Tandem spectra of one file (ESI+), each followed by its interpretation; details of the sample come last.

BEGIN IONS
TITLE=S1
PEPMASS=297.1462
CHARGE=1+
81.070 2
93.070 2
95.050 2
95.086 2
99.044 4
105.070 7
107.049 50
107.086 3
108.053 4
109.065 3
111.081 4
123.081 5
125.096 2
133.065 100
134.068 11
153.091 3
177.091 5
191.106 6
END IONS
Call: Ion formula probably C17H22NaO3+. This ion alone may not settle the call. Retention time: 3.4 min.
Annotated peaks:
- 191.106 C12H15O2+
- 177.091 C11H13O2+
- 133.065 C9H9O+
- 111.081 C7H11O+
- 107.049 C7H7O+
- 105.070 C8H9+

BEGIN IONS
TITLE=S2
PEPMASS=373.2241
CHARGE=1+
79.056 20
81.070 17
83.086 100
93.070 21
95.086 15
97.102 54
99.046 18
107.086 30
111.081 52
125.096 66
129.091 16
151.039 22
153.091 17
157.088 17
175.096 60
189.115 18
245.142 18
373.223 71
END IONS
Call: Fragments with one fitting formula: 129.091 C7H13O2+, 111.081 C7H11O+, 107.086 C8H11+, 97.102 C7H13+, 95.086 C7H11+, 93.070 C7H9+, 83.086 C6H11+, 81.070 C6H9+. Retention time: 3.6 min.

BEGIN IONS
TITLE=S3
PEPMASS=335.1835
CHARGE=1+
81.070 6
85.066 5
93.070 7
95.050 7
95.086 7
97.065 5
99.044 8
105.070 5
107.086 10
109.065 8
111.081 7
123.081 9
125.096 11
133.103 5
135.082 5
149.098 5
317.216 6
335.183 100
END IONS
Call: C17H28NaO5+; most likely C17H28O5 as [M+Na]+. No structure assigned. A better scan would help confirm this. Retention time: 3.4 min.
Annotated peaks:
- 335.183 precursor
- 111.081 C7H11O+
- 109.065 C7H9O+
- 107.086 C8H11+
- 105.070 C8H9+
- 99.044 C5H7O2+
- 97.065 C6H9O+
- 95.086 C7H11+
- 95.050 C6H7O+
- 93.070 C7H9+
- 81.070 C6H9+

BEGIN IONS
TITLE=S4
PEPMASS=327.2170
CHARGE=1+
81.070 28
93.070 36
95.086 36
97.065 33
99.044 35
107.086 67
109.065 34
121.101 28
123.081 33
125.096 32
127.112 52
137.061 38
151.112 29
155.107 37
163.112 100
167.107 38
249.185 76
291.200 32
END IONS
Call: C18H31O5+; most likely C18H30O5 as [M+H]+. No structure assigned. Retention time: 3.5 min.
Annotated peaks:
- 249.185 C16H25O2+ loss of C2H6O3
- 167.107 C10H15O2+
- 163.112 C11H15O+
- 155.107 C9H15O2+
- 151.112 C10H15O+
- 127.112 C8H15O+
- 109.065 C7H9O+
- 107.086 C8H11+
- 99.044 C5H7O2+
- 97.065 C6H9O+
- 95.086 C7H11+
- 93.070 C7H9+
- 81.070 C6H9+

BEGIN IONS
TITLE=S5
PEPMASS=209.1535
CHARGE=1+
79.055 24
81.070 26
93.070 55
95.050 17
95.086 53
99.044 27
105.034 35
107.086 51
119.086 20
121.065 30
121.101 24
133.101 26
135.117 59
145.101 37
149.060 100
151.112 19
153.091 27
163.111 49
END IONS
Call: The ion is C13H21O2+. Retention time: 3.4 min.
Annotated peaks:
- 163.111 C11H15O+ loss of C2H6O
- 153.091 C9H13O2+ loss of C4H8
- 151.112 C10H15O+ loss of C3H6O
- 145.101 C11H13+ loss of C2H8O2
- 135.117 C10H15+ loss of C3H6O2
- 133.101 C10H13+ loss of C3H8O2
- 121.065 C8H9O+ loss of C5H12O
- 119.086 C9H11+ loss of C4H10O2
- 107.086 C8H11+
- 105.034 C7H5O+
- 99.044 C5H7O2+
- 95.086 C7H11+
- 95.050 C6H7O+
- 93.070 C7H9+
- 81.070 C6H9+
- 79.055 C6H7+

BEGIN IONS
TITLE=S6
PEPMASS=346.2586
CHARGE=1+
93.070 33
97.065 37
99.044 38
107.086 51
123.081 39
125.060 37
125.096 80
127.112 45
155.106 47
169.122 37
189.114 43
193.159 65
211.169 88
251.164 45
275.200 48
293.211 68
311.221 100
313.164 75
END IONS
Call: Ion formula probably C18H36NO5+. Retention time: 3.4 min.
Annotated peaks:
- 311.221 C18H31O4+ loss of H2O + NH3
- 293.211 C18H29O3+ loss of 2 H2O + NH3
- 275.200 C18H27O2+ loss of H9NO3
- 251.164 C15H23O3+ loss of C3H13NO2
- 211.169 C13H23O2+
- 189.114 C12H15NO+•
- 169.122 C10H17O2+
- 155.106 C9H15O2+
- 127.112 C8H15O+
- 125.060 C7H9O2+
- 107.086 C8H11+
- 99.044 C5H7O2+
- 97.065 C6H9O+
- 93.070 C7H9+

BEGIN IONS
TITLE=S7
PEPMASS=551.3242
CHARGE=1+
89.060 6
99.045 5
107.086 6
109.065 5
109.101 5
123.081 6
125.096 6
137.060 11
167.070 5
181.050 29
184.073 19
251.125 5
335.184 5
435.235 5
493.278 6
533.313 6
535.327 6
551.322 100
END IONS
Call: Mass differences fit H2O to 533.313. Fragments with one fitting formula: 109.101 C8H13+, 109.065 C7H9O+, 107.086 C8H11+, 99.045 C5H7O2+, 89.060 C4H9O2+. Commonly read as 89.060 (polyethylene glycol unit), though other structures fit. Retention time: 3.5 min.

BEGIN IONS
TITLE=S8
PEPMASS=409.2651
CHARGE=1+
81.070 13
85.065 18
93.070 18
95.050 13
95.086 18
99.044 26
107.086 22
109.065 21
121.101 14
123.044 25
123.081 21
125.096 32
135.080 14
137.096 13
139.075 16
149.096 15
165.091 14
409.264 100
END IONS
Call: Fragments with one fitting formula: 137.096 C9H13O+, 123.044 C7H7O2+, 109.065 C7H9O+, 107.086 C8H11+, 99.044 C5H7O2+, 95.086 C7H11+, 95.050 C6H7O+, 93.070 C7H9+, 85.065 C5H9O+. Retention time: 3.5 min.

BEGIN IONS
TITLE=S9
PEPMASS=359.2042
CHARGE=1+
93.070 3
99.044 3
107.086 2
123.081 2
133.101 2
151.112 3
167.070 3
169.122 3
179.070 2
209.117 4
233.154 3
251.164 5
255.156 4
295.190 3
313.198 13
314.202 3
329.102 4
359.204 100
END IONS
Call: Ion formula probably C14H27N6O5+. This ion alone may not settle the call. Retention time: 3.5 min.
Annotated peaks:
- 359.204 precursor
- 313.198 C13H25N6O3+ loss of CH2O2
- 255.156 C10H19N6O2+
- 251.164 C13H21N3O2+•
- 179.070 C10H11O3+
- 169.122 C10H17O2+
- 167.070 C9H11O3+
- 151.112 C10H15O+
- 133.101 C10H13+
- 107.086 C8H11+
- 99.044 C5H7O2+
- 93.070 C7H9+

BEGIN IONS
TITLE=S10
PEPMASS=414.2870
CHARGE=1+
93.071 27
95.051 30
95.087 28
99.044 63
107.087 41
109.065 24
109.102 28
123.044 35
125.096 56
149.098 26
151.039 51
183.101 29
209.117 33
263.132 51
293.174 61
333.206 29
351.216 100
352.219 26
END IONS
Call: Fragments with one fitting formula: 123.044 C7H7O2+, 109.102 C8H13+, 109.065 C7H9O+, 99.044 C5H7O2+. Retention time: 3.6 min.

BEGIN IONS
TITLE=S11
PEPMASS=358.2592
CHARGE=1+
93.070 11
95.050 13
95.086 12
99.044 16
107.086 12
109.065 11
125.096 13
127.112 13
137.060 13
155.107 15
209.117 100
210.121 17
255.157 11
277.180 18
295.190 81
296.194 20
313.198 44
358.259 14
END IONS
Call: C19H36NO5+; most likely C19H32O5 as [M+NH4]+. No structure assigned. A better scan would help confirm this. Retention time: 3.5 min.
Annotated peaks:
- 358.259 precursor
- 295.190 C17H27O4+ loss of C2H9NO
- 277.180 C17H25O3+ loss of C2H11NO2
- 155.107 C9H15O2+
- 137.060 C8H9O2+
- 127.112 C8H15O+
- 109.065 C7H9O+
- 107.086 C8H11+
- 99.044 C5H7O2+
- 95.086 C7H11+
- 95.050 C6H7O+
- 93.070 C7H9+

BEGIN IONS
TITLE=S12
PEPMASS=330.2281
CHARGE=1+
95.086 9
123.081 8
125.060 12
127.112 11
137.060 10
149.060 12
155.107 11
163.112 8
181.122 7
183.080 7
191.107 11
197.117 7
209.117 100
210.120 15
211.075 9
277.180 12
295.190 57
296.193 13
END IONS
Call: C17H32NO5+; most likely C17H28O5 as [M+NH4]+. No structure assigned. Much of the strong signal is not assigned to this ion. Retention time: 3.5 min.

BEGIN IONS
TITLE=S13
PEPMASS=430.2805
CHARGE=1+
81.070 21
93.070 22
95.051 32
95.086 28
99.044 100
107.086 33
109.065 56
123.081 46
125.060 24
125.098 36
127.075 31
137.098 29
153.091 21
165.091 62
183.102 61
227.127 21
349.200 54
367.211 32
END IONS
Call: C22H40NO7+; most likely C22H36O7 as [M+NH4]+. No structure assigned. A better scan would help confirm this. Retention time: 3.3 min.
Annotated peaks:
- 367.211 C20H31O6+ loss of C2H9NO
- 349.200 C20H29O5+ loss of C2H11NO2
- 227.127 C12H19O4+
- 183.102 C10H15O3+
- 165.091 C10H13O2+
- 153.091 C9H13O2+
- 127.075 C7H11O2+
- 125.060 C7H9O2+
- 109.065 C7H9O+
- 107.086 C8H11+
- 99.044 C5H7O2+
- 95.086 C7H11+
- 93.070 C7H9+
- 81.070 C6H9+

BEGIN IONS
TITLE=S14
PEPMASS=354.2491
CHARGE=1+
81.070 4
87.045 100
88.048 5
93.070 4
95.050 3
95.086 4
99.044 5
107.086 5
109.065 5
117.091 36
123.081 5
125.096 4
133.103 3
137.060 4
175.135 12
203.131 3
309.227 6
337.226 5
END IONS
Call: Candidate ion formulas, none certain: C16H36NO7+ (82% of fragment height). The first would be C16H32O7 as [M+NH4]+. Assuming C16H36NO7+: peaks explained: 309.227 C15H33O6+, 117.091 C6H13O2+, 109.065 C7H9O+, 107.086 C8H11+, 99.044 C5H7O2+, 87.045 C4H7O2+. Retention time: 3.5 min.

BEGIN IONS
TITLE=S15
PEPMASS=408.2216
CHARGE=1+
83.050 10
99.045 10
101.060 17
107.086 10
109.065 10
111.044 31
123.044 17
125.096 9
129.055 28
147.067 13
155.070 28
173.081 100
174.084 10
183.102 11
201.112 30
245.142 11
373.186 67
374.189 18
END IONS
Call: Mass differences fit H2O + NH3 to 373.186. Fragments with one fitting formula: 173.081 C8H13O4+, 155.070 C8H11O3+, 129.055 C6H9O3+, 123.044 C7H7O2+, 111.044 C6H7O2+, 109.065 C7H9O+, 107.086 C8H11+, 101.060 C5H9O2+, 83.050 C5H7O+. Candidate ion formulas, none certain: C18H34NO9+ (80% of fragment height). Retention time: 3.4 min.

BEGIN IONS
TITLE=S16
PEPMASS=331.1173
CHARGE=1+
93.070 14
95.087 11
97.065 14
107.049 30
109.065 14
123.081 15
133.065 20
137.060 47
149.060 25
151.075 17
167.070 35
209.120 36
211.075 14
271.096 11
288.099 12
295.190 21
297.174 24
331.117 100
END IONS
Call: C18H19O6+; most likely C18H18O6 as [M+H]+. No structure assigned. A better scan would help confirm this. Retention time: 3.4 min.
Annotated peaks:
- 331.117 precursor
- 288.099 C16H16O5+•
- 271.096 C16H15O4+ loss of C2H4O2
- 211.075 C14H11O2+
- 167.070 C9H11O3+
- 151.075 C9H11O2+
- 149.060 C9H9O2+
- 137.060 C8H9O2+
- 133.065 C9H9O+
- 109.065 C7H9O+
- 107.049 C7H7O+
- 97.065 C6H9O+
- 93.070 C7H9+

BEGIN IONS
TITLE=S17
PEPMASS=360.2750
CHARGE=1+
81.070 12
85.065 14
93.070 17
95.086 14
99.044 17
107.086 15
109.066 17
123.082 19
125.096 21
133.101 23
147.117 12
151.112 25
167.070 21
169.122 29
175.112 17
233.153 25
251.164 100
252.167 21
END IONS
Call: Ion formula probably C19H38NO5+. The call may need more than this one scan. Retention time: 3.5 min.
Annotated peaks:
- 175.112 C12H15O+
- 169.122 C10H17O2+
- 167.070 C9H11O3+
- 151.112 C10H15O+
- 147.117 C11H15+
- 133.101 C10H13+
- 107.086 C8H11+
- 99.044 C5H7O2+
- 95.086 C7H11+
- 93.070 C7H9+
- 85.065 C5H9O+
- 81.070 C6H9+

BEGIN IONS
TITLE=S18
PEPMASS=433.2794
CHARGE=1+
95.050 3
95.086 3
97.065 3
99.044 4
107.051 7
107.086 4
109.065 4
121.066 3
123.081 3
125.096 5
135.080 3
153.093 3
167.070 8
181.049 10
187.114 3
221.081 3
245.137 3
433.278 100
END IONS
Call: Fragments with one fitting formula: 109.065 C7H9O+, 107.086 C8H11+, 99.044 C5H7O2+, 97.065 C6H9O+, 95.086 C7H11+, 95.050 C6H7O+. Retention time: 3.3 min.

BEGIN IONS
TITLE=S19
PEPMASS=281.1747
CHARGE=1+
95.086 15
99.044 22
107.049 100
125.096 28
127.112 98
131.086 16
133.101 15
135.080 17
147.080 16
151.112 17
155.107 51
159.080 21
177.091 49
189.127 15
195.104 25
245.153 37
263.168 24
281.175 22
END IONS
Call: C16H25O4+; most likely C16H24O4 as [M+H]+. No structure assigned. Retention time: 3.4 min.
Annotated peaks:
- 281.175 precursor
- 245.153 C16H21O2+ loss of 2 H2O
- 189.127 C13H17O+ loss of C3H8O3
- 177.091 C11H13O2+
- 155.107 C9H15O2+
- 151.112 C10H15O+
- 147.080 C10H11O+
- 133.101 C10H13+
- 131.086 C10H11+
- 127.112 C8H15O+
- 107.049 C7H7O+
- 99.044 C5H7O2+
- 95.086 C7H11+

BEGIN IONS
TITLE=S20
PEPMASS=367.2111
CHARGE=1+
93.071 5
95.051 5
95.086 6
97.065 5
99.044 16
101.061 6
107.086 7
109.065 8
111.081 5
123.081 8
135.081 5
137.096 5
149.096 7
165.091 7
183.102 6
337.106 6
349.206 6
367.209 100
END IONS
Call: Candidate ion formulas, none certain: C20H31O6+ (72% of fragment height). Assuming C20H31O6+: main product ions: 183.102 C10H15O3+, 165.091 C10H13O2+, 137.096 C9H13O+, 111.081 C7H11O+, 109.065 C7H9O+, 107.086 C8H11+, 99.044 C5H7O2+, 97.065 C6H9O+, 95.086 C7H11+. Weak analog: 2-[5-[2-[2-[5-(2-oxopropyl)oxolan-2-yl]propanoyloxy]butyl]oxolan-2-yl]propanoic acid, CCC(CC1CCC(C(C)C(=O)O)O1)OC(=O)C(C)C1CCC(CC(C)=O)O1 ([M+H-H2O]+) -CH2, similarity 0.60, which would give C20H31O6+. Retention time: 3.5 min.

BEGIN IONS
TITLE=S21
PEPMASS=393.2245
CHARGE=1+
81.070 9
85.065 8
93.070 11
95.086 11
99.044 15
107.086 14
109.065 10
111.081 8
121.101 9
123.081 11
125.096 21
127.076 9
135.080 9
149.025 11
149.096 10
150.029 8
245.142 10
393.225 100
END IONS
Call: C20H34NaO6+; most likely C20H34O6 as [M+Na]+. No structure assigned. A better scan would help confirm this. Retention time: 3.4 min.
Annotated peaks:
- 393.225 precursor
- 127.076 C7H11O2+
- 111.081 C7H11O+
- 109.065 C7H9O+
- 107.086 C8H11+
- 99.044 C5H7O2+
- 95.086 C7H11+
- 93.070 C7H9+
- 85.065 C5H9O+
- 81.070 C6H9+

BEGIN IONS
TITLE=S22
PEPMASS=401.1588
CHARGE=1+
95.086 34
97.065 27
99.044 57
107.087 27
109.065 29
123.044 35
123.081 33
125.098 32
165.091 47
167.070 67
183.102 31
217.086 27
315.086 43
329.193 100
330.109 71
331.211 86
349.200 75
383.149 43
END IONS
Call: The ion is C22H25O7+. A better scan would help confirm this. Retention time: 3.4 min.
Annotated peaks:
- 383.149 C22H23O6+ loss of H2O
- 330.109 C18H18O6+•
- 315.086 C17H15O6+ loss of C5H10O
- 217.086 C13H13O3+
- 183.102 C10H15O3+
- 167.070 C9H11O3+
- 165.091 C10H13O2+
- 123.044 C7H7O2+
- 109.065 C7H9O+
- 99.044 C5H7O2+
- 97.065 C6H9O+
- 95.086 C7H11+

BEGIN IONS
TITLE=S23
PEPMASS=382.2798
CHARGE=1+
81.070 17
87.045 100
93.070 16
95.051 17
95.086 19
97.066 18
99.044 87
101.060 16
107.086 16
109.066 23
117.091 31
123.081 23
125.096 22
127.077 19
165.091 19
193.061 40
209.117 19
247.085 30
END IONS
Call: C18H40NO7+; most likely C18H36O7 as [M+NH4]+. No structure assigned. A better scan would help confirm this. Retention time: 3.5 min.
Annotated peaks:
- 209.117 C12H17O3+
- 165.091 C10H13O2+
- 117.091 C6H13O2+
- 107.086 C8H11+
- 101.060 C5H9O2+
- 99.044 C5H7O2+
- 95.086 C7H11+
- 93.070 C7H9+
- 87.045 C4H7O2+
- 81.070 C6H9+

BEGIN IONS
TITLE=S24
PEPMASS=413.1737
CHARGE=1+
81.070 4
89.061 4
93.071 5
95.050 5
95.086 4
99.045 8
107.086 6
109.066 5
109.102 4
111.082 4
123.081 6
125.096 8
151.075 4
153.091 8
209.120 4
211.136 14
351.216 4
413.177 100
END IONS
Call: Fragments with one fitting formula: 109.102 C8H13+, 107.086 C8H11+, 99.045 C5H7O2+, 95.086 C7H11+, 95.050 C6H7O+, 81.070 C6H9+. Retention time: 3.4 min.

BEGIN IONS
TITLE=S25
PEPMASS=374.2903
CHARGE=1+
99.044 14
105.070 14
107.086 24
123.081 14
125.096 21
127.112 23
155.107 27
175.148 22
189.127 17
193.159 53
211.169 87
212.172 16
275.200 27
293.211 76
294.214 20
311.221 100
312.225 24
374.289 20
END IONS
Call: Ion formula probably C20H40NO5+. A better scan would help confirm this. Retention time: 3.4 min.
Annotated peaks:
- 374.289 precursor
- 311.221 C18H31O4+ loss of C2H9NO
- 293.211 C18H29O3+ loss of C2H11NO2
- 275.200 C18H27O2+ loss of C2H13NO3
- 211.169 C13H23O2+
- 193.159 C13H21O+
- 189.127 C13H17O+
- 175.148 C13H19+
- 155.107 C9H15O2+
- 127.112 C8H15O+
- 107.086 C8H11+
- 105.070 C8H9+
- 99.044 C5H7O2+

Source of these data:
Listed for the study as a whole: Homo sapiens, environmental samples
MS platform: Orbitrap (Q-Exactive)
Study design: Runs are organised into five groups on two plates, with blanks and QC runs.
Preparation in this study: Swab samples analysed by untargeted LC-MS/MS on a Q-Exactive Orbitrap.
Sample metadata: material: swab
